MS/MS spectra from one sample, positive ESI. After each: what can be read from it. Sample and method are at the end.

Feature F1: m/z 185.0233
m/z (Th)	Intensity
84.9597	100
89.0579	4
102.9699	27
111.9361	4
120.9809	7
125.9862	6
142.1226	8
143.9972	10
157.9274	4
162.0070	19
Likely calcium adduct ion: CaC5H9N2O3+. Elutes at 153 s.

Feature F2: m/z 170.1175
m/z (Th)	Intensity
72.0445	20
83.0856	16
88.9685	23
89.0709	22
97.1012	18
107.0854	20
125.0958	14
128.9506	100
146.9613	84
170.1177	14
The ion is C9H16NO2+. Some main peaks are unassigned, so the spectrum may be mixed. Elutes at 154 s.

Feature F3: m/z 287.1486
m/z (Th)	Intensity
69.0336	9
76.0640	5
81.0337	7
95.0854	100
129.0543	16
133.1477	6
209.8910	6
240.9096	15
Ranked ion formulas (unconfirmed): C14H23O6+ (score 0.70, explains 64%). Top candidate: [M+H]+ of C14H22O6. Assuming C14H23O6+: peaks explained: 129.0543 C6H9O3+, 95.0854 C7H11+, 81.0337 C5H5O+, 69.0336 C4H5O+. Elutes at 154 s.

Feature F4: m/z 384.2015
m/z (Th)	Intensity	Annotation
55.0196	5
59.0637	5
80.9479	5
82.1072	4
98.0031	4
145.1540	5
220.1330	100	C13H18NO2+
235.9229	5
324.0183	6
384.2017	80	C19H30NO7+ (precursor)
Best ion formula, uncertain: C19H30NO7+. Elutes at 155 s.

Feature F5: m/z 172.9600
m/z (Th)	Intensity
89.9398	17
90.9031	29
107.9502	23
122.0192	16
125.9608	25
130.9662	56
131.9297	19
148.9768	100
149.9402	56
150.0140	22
Reads as inorganic or metal-containing ion. Elutes at 155 s.

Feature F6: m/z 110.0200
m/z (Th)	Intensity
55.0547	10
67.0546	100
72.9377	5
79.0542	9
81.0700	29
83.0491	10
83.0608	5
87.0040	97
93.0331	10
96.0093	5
Likely magnesium adduct ion: MgC2H4N3O+. This scan alone may not settle the call. Elutes at 156 s.

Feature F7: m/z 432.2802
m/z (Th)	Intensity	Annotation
87.0442	5	C4H7O2+
89.0596	100	C4H9O2+ (piece *CCOCCO)
133.0858	64	C6H13O3+ (piece *CCOCCOCCO)
177.1120	15	C8H17O4+ (piece *CCOCCOCCOCCO)
415.2538	10	C18H39O10+ loss of NH3
Likely Nonaethylene glycol, OCCOCCOCCOCCOCCOCCOCCOCCOCCO (C18H38O10, [M+NH4]+). Elutes at 156 s.
Chance of each structure for C18H38O10 [M+NH4]+: 88% Nonaethylene glycol, OCCOCCOCCOCCOCCOCCOCCOCCOCCO; 12% other

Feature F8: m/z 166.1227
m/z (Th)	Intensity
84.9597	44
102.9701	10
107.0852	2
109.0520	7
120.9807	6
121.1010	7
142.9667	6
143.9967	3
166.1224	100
Best ion formula, uncertain: C10H16NO+. Elutes at 156 s.

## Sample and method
Organism: Homo sapiens
Mass spectrometer: Q Exactive
Method: C18 positive mode Q Exactive
Extract: methanol-water (4:1)
Sampling clock time: 23:15
Time: Visit2
Clinical group: sleep deprivation
Material: blood plasma
Dataset: ONR Primary - Human-Plasma
Accession: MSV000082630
